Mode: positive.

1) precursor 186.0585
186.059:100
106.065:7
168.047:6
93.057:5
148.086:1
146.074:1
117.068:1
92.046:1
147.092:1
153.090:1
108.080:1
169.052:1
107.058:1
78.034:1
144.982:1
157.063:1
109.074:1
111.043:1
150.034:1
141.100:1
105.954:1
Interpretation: Ion C8H12NO2S+, likely [M+H]+ of C8H11NO2S; structure open. Likely class: Pyridines and derivatives. This scan alone may not settle the call. Elutes at 56 s.
Peaks: 186.059 C8H12NO2S+ precursor; 168.047 C8H10NOS+ (H2O lost); 111.043 C6H7O2+ (C2H5NS lost); 106.065 C7H8N+ (CH4O2S lost); 93.057 C6H7N+•; 78.034 C5H4N+ (C3H8O2S lost)

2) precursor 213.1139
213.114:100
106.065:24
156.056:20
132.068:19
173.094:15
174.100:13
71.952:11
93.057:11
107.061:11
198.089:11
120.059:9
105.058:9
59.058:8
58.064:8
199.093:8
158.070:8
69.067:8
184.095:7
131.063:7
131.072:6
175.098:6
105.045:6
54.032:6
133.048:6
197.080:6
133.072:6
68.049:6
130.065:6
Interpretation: Ion C12H13N4+, likely [M+H]+ of C12H12N4; structure open. Elutes at 61 s.

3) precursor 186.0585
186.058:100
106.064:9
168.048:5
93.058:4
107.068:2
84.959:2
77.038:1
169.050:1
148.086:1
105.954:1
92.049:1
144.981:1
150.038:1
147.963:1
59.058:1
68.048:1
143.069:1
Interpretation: Ion C8H12NO2S+, likely [M+H]+ of C8H11NO2S; structure open. Elutes at 4 s.
Peaks: 186.058 C8H12NO2S+ precursor; 168.048 C8H10NOS+ (H2O lost); 150.038 C8H8NS+ (2 H2O lost); 106.064 C7H8N+ (CH4O2S lost); 93.058 C6H7N+•; 92.049 C6H6N+ (C2H6O2S lost); 77.038 C6H5+ (C2H7NO2S lost)

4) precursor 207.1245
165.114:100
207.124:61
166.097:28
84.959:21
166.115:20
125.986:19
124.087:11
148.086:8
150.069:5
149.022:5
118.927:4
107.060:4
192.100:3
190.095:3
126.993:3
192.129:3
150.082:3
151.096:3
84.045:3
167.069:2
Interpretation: Ion C10H15N4O+, likely [M+H]+ of C10H14N4O; structure open. Elutes at 73 s.
Peaks: 207.124 C10H15N4O+ precursor; 166.097 C8H12N3O+ (C2H3N lost); 165.114 C8H13N4+ (C2H2O lost); 148.086 C8H10N3+ (C2H5NO lost); 124.087 C6H10N3+ (C4H5NO lost); 107.060 C6H7N2+ (C4H8N2O lost)

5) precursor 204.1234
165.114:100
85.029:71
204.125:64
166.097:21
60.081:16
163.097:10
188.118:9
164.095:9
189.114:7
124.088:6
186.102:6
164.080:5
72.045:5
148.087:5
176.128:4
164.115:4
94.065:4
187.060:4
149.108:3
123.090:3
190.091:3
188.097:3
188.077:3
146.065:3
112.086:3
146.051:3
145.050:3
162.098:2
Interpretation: Low-mass fragments fit 85.029 C4H5O2+, 60.081 C3H10N+. Elutes at 29 s.

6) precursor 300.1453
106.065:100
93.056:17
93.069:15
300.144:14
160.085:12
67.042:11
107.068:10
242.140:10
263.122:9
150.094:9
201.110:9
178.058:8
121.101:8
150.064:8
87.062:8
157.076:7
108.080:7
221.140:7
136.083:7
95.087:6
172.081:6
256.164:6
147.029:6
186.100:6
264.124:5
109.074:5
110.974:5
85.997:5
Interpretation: Low-mass fragments fit 157.076 C10H9N2+, 121.101 C9H13+, 106.065 C7H8N+, 93.069 C7H9+. Elutes at 34 s.

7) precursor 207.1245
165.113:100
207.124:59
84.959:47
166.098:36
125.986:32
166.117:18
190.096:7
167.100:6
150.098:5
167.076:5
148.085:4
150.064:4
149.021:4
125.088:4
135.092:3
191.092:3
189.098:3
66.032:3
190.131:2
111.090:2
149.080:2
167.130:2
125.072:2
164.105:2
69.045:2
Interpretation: Tentative composition C10H15N4O+. This scan alone may not settle the call. Elutes at 40 s.
Peaks: 207.124 C10H15N4O+ precursor; 166.098 C8H12N3O+ (C2H3N lost); 165.113 C8H13N4+ (C2H2O lost)

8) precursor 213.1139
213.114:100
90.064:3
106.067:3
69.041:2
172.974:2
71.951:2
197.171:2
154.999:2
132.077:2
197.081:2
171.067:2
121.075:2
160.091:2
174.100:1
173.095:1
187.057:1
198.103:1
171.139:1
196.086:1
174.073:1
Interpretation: Tentative composition C12H13N4+. This scan alone may not settle the call. Elutes at 16 s.

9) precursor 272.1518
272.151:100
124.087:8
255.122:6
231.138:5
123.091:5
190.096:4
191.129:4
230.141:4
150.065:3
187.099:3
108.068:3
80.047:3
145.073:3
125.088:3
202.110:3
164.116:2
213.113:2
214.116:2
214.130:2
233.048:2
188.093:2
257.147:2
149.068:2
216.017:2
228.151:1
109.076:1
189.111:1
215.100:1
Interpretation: Neutral losses: C2H2O to 230.141. Low-mass fragments fit 123.091 C7H11N2+, 109.076 C6H9N2+. Elutes at 14 s.

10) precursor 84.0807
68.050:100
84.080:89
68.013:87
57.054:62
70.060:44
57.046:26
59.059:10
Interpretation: Composition C5H10N+; not identified further. This scan alone may not settle the call. Elutes at 19 s.

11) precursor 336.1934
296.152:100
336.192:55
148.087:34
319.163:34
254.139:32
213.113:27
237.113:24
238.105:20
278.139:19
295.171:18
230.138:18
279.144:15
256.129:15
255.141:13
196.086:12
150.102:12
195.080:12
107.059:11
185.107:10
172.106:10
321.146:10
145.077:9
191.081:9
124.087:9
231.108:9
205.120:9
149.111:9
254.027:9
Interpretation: Low-mass fragments fit 150.102 C8H12N3+, 148.087 C8H10N3+, 124.087 C6H10N3+. Elutes at 35 s.

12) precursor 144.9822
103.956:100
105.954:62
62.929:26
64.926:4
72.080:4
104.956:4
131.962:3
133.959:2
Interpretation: Reads as inorganic or metal-containing ion. Elutes at 14 s.

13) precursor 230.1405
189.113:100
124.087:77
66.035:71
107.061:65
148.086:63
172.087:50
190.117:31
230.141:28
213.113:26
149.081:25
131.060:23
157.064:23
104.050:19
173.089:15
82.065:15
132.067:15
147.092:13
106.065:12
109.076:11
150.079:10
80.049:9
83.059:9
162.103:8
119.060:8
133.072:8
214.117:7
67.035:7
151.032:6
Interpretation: Composition C12H16N5+; not identified further. This scan alone may not settle the call. Elutes at 24 s.
Peaks: 230.141 C12H16N5+ precursor; 213.113 C12H13N4+ (NH3 lost); 189.113 C10H13N4+ (C2H3N lost); 172.087 C10H10N3+ (C2H6N2 lost); 162.103 C9H12N3+ (C3H4N2 lost); 157.064 C9H7N3+•; 149.081 C7H9N4+ (C5H7N lost); 148.086 C8H10N3+ (C4H6N2 lost); 147.092 C9H11N2+ (C3H5N3 lost); 131.060 C8H7N2+ (C4H9N3 lost); 124.087 C6H10N3+ (C6H6N2 lost); 119.060 C7H7N2+ (C5H9N3 lost); 109.076 C6H9N2+ (C6H7N3 lost); 107.061 C6H7N2+ (C6H9N3 lost); 106.065 C7H8N+ (C5H8N4 lost); 104.050 C7H6N+ (C5H10N4 lost); 83.059 C4H7N2+ (C8H9N3 lost); 82.065 C5H8N+ (C7H8N4 lost); 80.049 C5H6N+ (C7H10N4 lost); 66.035 C4H4N+ (C8H12N4 lost)

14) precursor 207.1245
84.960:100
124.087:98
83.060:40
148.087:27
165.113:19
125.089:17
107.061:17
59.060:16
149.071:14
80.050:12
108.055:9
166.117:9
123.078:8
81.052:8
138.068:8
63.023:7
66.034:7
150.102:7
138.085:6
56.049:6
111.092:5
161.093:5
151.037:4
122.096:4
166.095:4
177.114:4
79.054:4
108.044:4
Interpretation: Composition C10H15N4O+; not identified further. Elutes at 7 s.
Peaks: 165.113 C8H13N4+ (C2H2O lost); 150.102 C8H12N3+ (C2H3NO lost); 149.071 C8H9N2O+ (C2H6N2 lost); 148.087 C8H10N3+ (C2H5NO lost); 124.087 C6H10N3+ (C4H5NO lost); 122.096 C8H12N+ (C2H3N3O lost); 111.092 C6H11N2+ (C4H4N2O lost); 108.055 C5H6N3+ (C5H9NO lost); 107.061 C6H7N2+ (C4H8N2O lost); 83.060 C4H7N2+ (C6H8N2O lost); 80.050 C5H6N+ (C5H9N3O lost); 66.034 C4H4N+ (C6H11N3O lost); 63.023 C5H3+ (C5H12N4O lost); 59.060 C2H7N2+ (C8H8N2O lost); 56.049 C3H6N+ (C7H9N3O lost)

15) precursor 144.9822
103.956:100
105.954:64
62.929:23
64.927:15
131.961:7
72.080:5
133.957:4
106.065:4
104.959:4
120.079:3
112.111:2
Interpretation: Reads as inorganic or metal-containing ion. Elutes at 60 s.

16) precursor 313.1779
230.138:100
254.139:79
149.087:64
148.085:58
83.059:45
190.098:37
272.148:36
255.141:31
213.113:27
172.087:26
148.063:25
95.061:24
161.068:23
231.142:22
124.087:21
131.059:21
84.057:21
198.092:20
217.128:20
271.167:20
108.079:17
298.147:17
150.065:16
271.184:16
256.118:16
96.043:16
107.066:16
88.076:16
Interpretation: Tentative composition C16H21N6O+. Elutes at 17 s.

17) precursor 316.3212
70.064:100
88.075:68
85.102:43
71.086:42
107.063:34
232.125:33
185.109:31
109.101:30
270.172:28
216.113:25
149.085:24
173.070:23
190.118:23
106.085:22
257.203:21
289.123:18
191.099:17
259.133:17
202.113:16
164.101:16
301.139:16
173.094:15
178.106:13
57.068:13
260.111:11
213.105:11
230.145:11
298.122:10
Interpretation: Tentative composition C19H42NO2+. Some main peaks are unassigned, so the spectrum may be mixed. Elutes at 66 s.

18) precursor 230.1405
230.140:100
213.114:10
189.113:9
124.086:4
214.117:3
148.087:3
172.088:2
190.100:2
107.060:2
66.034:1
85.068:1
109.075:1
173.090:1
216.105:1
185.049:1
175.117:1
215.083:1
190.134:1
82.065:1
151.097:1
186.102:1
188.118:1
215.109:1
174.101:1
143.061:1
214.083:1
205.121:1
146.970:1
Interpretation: Tentative composition C12H16N5+. This scan alone may not settle the call. Elutes at 3 s.

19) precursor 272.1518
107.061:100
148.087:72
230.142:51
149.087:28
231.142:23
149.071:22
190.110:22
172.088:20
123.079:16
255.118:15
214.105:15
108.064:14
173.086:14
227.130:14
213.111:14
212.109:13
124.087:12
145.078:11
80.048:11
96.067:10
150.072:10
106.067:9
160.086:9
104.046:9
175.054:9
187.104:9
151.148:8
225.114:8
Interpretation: Neutral losses: CH3NO to 227.130. Low-mass fragments fit 151.148 C11H19+, 148.087 C8H10N3+, 124.087 C6H10N3+, 107.061 C6H7N2+. Elutes at 59 s.

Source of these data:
Method: lipidomics CSH positive MS/MS
Run type: pooled QC
Data set: Metabolomics Workbench ST000354 - GNPS - Metabolite comparison of mouse gastric tissue and glands
Keywords: Metabolomics Workbench, ST000354
